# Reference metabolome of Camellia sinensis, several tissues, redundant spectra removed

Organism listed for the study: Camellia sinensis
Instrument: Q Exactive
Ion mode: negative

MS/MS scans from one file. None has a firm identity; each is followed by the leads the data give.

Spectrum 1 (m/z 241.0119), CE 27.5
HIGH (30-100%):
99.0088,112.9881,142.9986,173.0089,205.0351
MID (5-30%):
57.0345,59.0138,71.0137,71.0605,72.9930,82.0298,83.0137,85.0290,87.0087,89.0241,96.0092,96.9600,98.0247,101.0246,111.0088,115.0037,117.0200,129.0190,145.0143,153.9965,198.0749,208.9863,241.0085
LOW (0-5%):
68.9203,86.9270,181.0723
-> Losses from the precursor: CH4O to 208.9863. Candidate ion formulas, none certain: C6H10O8P-, score 0.80. Top candidate: [M-H]- of C6H11O8P. Assuming C6H10O8P-: assigned ions: 208.9863 C5H6O7P-, 145.0143 C5H5O5-, 142.9986 C5H3O5-, 129.0190 C5H5O4-, 117.0200 C4H5O4-, 115.0037 C4H3O4-, 112.9881 C4HO4-, 111.0088 C5H3O3-, 101.0246 C4H5O3-, 99.0088 C4H3O3-, 89.0241 C3H5O3-, 87.0087 C3H3O3-, 85.0290 C4H5O2-, 83.0137 C4H3O2-, 72.9930 C2HO3-, 71.0137 C3H3O2-, 59.0138 C2H3O2-, 57.0345 C3H5O-.

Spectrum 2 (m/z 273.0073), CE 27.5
HIGH (30-100%):
134.0374 [C8H6O2-•],178.0270 [C9H6O4-•],193.0504 [C10H9O4- (loss of SO3)]
MID (5-30%):
96.9600 [HO4S-],137.0243 [C7H5O3-],149.0607 [C9H9O2-],273.0072 [precursor]
LOW (0-5%):
59.0137,79.9574,121.0295,133.0298,135.0405,139.0397,150.0324,179.0299,194.0543,229.0167,231.1238
-> Tentatively ferulic acid 4-sulfate, COc1cc(C=CC(=O)O)ccc1OS(=O)(=O)O (C10H10O7S, [M-H]-). Likely class: Cinnamic acids and derivatives. Estimated probability 0.56.
Chance of each structure for C10H10O7S [M-H]-: ferulic acid 4-sulfate, COc1cc(C=CC(=O)O)ccc1OS(=O)(=O)O, p=0.56; Isoferulic acid 3-sulfate, COc1ccc(C=CC(=O)O)cc1OS(=O)(=O)O, p=0.09; none of these, p=0.35

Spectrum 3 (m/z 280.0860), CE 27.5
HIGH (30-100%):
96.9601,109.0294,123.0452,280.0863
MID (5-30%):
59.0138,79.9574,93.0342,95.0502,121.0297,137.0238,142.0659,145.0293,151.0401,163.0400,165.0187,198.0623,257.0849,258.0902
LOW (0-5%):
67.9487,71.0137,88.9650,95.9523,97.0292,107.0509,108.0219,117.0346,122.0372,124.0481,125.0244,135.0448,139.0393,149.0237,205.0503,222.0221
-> Candidate ion formulas, none certain: C10H18NO6S-, score 0.87. Top candidate: [M-H]- of C10H19NO6S. Assuming C10H18NO6S-: peaks explained: 163.0400 C9H7O3-, 151.0401 C8H7O3-, 145.0293 C9H5O2-, 142.0659 C10H8N-, 137.0238 C7H5O3-, 123.0452 C7H7O2-, 121.0297 C7H5O2-, 109.0294 C6H5O2-, 97.0292 C5H5O2-, 96.9601 HO4S-, 95.0502 C6H7O-, 93.0342 C6H5O-, 59.0138 C2H3O2-.

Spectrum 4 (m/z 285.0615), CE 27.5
HIGH (30-100%):
108.0217 [C6H4O2-•],152.0114 [C7H4O4-•],153.0193 [C7H5O4-],285.0614 [precursor]
MID (5-30%):
109.0297 [C6H5O2-]
LOW (0-5%):
59.0137,81.0346,93.0346,96.9600,111.0087,121.0297,122.0377,123.0455,137.0243,151.0401,154.0232,163.0398,165.0199,173.0089
-> Tentatively O=C(O)c1cc(OC2OCC(O)C(O)C2O)ccc1O or a related isomer (C12H14O8, [M-H]-). Likely class: Organooxygen compounds. Estimated probability 0.53.
Chance of each structure for C12H14O8 [M-H]-: O=C(O)c1cc(OC2OCC(O)C(O)C2O)ccc1O, p=0.41; 2,3-dihydroxybenzoic acid, O=C(O)c1cccc(OC2OCC(O)C(O)C2O)c1O, p=0.04; none of these, p=0.55

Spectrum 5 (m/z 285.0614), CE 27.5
HIGH (30-100%):
108.0217 [C6H4O2-•],152.0114 [C7H4O4-•],153.0193 [C7H5O4-],285.0615 [precursor]
MID (5-30%):
109.0298 [C6H5O2-]
LOW (0-5%):
59.0137,78.9189,81.0344,85.0294,93.0346,96.9603,122.0374,123.0451,137.0243,151.0399,154.0225,163.0400,165.0207
-> Tentatively O=C(O)c1cc(OC2OCC(O)C(O)C2O)ccc1O or a related isomer (C12H14O8, [M-H]-). Likely class: Organooxygen compounds. Estimated probability 0.53.
Chance of each structure for C12H14O8 [M-H]-: O=C(O)c1cc(OC2OCC(O)C(O)C2O)ccc1O, p=0.41; 2,3-dihydroxybenzoic acid, O=C(O)c1cccc(OC2OCC(O)C(O)C2O)c1O, p=0.04; none of these, p=0.55

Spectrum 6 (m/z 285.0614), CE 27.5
HIGH (30-100%):
108.0217 [C6H4O2-•],152.0114 [C7H4O4-•],153.0193 [C7H5O4-],285.0613 [precursor]
MID (5-30%):
109.0299 [C6H5O2-]
LOW (0-5%):
59.0137,70.8991,93.0346,119.0502,133.0291,137.0243,151.0399,154.0226,163.0402,165.0189
-> Tentatively O=C(O)c1cc(OC2OCC(O)C(O)C2O)ccc1O or a related isomer (C12H14O8, [M-H]-). Likely class: Organooxygen compounds. Estimated probability 0.53.
Chance of each structure for C12H14O8 [M-H]-: O=C(O)c1cc(OC2OCC(O)C(O)C2O)ccc1O, p=0.41; 2,3-dihydroxybenzoic acid, O=C(O)c1cccc(OC2OCC(O)C(O)C2O)c1O, p=0.04; none of these, p=0.55

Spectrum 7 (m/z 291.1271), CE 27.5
HIGH (30-100%):
96.9600 [HO4S-],291.1269 [precursor]
LOW (0-5%):
79.9572
-> C13H23O5S-; most likely C13H24O5S as [M-H]-. No structure assigned. Estimated probability 0.90.

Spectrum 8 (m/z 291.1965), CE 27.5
HIGH (30-100%):
291.1964 [precursor]
MID (5-30%):
121.1023 [C9H13-],125.0971 [C8H13O-],185.1180 [C10H17O3-]
LOW (0-5%):
57.0344 [C3H5O-],59.0137 [C2H3O2-],71.0138 [C3H3O2-],83.0506 [C5H7O-],93.0710 [C7H9-],97.0659 [C6H9O-],121.0294 [C7H5O2-],122.1051,123.0815 [C8H11O-],141.1282 [C9H17O-],147.0821,163.1122,165.1278,195.1390 [C12H19O2- (loss of C6H8O)],197.1180 [C11H17O3- (loss of C7H10)],209.0455,209.1180 [C12H17O3- (loss of C6H10)],211.1340 [C12H19O3- (loss of C6H8)],219.1756 [C15H23O- (loss of C3H4O2)],223.1331,247.0247,247.1342 [C15H19O3- (loss of C3H8)],247.2066 [C17H27O- (loss of CO2)],273.1852,289.1804
-> Likely the lipid FA 18:4;O (C18H28O3, [M-H]-). Estimated probability 0.81.

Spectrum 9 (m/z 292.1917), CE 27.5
HIGH (30-100%):
156.1393 [C9H18NO- (piece *NC(=O)CCCCCCCC)]
MID (5-30%):
221.1546 [C14H21O2- (loss of C3H5NO)],236.1049
LOW (0-5%):
58.0297,59.0138 [C2H3O2-],71.0138,152.9173,157.1427,200.1290,220.1467,292.1951 [precursor]
-> [M-H]- of C17H27NO3, probably Nonivamide, CCCCCCCCC(=O)NCc1ccc(O)c(OC)c1. Likely class: Phenols. Estimated probability 0.74.
Chance of each structure for C17H27NO3 [M-H]-: Nonivamide, CCCCCCCCC(=O)NCc1ccc(O)c(OC)c1, p=0.74; Nordihydrocapsaicin, COc1cc(CNC(=O)CCCCCC(C)C)ccc1O, p=0.16; none of these, p=0.10

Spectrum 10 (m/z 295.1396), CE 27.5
HIGH (30-100%):
59.0138 [C2H3O2-]
MID (5-30%):
96.9601,161.0605 [C10H9O2-]
LOW (0-5%):
60.0170,71.0138,85.0295,89.0244,101.0242,113.0244,119.0350,119.0505,133.0660,161.0463,205.0504,235.1182
-> C12H23O8-; most likely C10H20O6 as [M+CH3COO]-. No structure assigned. Estimated probability 0.85.

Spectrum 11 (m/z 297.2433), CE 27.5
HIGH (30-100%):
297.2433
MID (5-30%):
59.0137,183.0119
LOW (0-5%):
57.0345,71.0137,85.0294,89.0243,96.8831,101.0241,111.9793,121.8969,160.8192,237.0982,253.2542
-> By mass alone: 101.0241 C4H5O3-, 89.0243 C3H5O3-, 85.0294 C4H5O2-, 71.0137 C3H3O2-, 59.0137 C2H3O2-, 57.0345 C3H5O-.

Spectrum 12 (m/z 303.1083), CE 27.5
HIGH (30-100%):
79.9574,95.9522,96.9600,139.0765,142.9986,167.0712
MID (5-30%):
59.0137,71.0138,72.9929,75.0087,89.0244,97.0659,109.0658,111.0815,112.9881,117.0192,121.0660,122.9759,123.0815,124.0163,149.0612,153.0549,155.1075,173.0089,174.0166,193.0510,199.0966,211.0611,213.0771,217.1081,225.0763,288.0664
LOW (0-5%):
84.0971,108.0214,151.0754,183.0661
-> Losses from the precursor: C3H2O3 to 217.1081. By mass alone: 142.9986 C5H3O5-, 123.0815 C8H11O-, 121.0660 C8H9O-, 111.0815 C7H11O-, 109.0658 C7H9O-, 97.0659 C6H9O-, 89.0244 C3H5O3-, 75.0087 C2H3O3-, 72.9929 C2HO3-, 71.0138 C3H3O2-, 59.0137 C2H3O2-.

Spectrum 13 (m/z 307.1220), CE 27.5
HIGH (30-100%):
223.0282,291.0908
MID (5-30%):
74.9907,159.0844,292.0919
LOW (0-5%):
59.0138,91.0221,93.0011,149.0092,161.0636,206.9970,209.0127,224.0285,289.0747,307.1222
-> Candidate ion formulas, none certain: C13H23O6S-, score 0.64; C16H20ClN2O2-, score 0.36. Top candidate: [M-H]- of C13H24O6S. Assuming C13H23O6S-: fragments: 291.0908 C12H19O6S-, 223.0282 C7H11O6S-, 159.0844 C8H15OS-, 74.9907 C2H3OS-.

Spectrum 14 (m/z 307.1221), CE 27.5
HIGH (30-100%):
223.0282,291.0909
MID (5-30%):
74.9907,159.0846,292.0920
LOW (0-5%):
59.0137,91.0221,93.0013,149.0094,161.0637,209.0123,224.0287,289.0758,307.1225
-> Candidate ion formulas, none certain: C13H23O6S-, score 0.67; C16H20ClN2O2-, score 0.32. Top candidate: [M-H]- of C13H24O6S. Assuming C13H23O6S-: peaks explained: 291.0909 C12H19O6S-, 223.0282 C7H11O6S-, 159.0846 C8H15OS-, 74.9907 C2H3OS-.

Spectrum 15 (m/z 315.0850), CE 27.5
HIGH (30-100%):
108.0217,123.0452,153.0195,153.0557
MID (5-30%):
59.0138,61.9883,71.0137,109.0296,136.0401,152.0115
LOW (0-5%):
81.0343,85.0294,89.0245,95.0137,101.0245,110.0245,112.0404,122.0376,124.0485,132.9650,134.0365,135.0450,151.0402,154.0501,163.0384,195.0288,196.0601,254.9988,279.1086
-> By mass alone: 123.0452 C7H7O2-, 109.0296 C6H5O2-, 71.0137 C3H3O2-, 59.0138 C2H3O2-.

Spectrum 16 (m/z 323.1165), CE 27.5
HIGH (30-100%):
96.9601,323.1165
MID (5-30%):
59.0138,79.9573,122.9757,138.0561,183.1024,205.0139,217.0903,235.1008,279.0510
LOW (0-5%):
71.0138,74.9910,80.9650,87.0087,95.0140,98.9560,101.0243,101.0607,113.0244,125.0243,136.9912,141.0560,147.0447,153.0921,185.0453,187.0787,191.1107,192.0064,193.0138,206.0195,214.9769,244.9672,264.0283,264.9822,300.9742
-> By mass alone: 138.0561 C7H8NO2-, 59.0138 C2H3O2-. Candidate ion formulas, none certain: C13H23O7S-, score 0.17.
